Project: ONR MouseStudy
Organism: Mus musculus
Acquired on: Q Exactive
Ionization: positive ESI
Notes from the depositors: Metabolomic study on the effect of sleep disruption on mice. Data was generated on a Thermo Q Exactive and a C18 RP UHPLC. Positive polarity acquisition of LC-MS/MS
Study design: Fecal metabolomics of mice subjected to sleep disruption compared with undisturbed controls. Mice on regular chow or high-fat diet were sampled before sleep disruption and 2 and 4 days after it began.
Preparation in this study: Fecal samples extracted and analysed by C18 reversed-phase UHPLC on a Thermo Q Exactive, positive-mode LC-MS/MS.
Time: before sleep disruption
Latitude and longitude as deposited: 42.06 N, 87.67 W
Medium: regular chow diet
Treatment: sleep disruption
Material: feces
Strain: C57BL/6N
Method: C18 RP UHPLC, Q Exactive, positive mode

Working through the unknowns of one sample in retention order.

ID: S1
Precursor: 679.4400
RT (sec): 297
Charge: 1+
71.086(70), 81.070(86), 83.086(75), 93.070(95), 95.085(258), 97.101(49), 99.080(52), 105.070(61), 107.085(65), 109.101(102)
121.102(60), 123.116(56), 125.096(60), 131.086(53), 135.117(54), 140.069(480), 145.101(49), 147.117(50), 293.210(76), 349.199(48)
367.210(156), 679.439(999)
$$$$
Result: Small ions: 147.117 C11H15+, 145.101 C11H13+, 135.117 C10H15+, 131.086 C10H11+, 123.116 C9H15+, 109.101 C8H13+, 107.085 C8H11+, 105.070 C8H9+, 97.101 C7H13+, 95.085 C7H11+, 93.070 C7H9+, 83.086 C6H11+, 81.070 C6H9+, 71.086 C5H11+.

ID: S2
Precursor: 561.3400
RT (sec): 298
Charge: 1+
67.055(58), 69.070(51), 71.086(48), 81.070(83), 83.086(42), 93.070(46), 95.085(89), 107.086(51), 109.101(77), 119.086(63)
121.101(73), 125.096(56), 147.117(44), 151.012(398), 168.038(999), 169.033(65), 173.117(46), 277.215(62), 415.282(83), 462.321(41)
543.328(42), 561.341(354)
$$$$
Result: Tentative composition C32H49O8+. A better scan would help confirm this. Much of the strong signal is not assigned to this ion.

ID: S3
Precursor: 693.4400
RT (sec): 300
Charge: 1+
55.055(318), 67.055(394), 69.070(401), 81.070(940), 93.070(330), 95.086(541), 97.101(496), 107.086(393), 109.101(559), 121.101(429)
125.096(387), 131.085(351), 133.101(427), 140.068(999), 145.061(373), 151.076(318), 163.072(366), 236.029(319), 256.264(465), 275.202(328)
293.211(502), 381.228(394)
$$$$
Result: Tentative composition C33H66NaO13+. This ion alone may not settle the call.
Assigned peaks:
381.228: C21H33O6+
275.202: C18H27O2+
151.076: C9H11O2+
133.101: C10H13+
131.085: C10H11+
125.096: C8H13O+
109.101: C8H13+
107.086: C8H11+
97.101: C7H13+
95.086: C7H11+
93.070: C7H9+
81.070: C6H9+
69.070: C5H9+
67.055: C5H7+
55.055: C4H7+
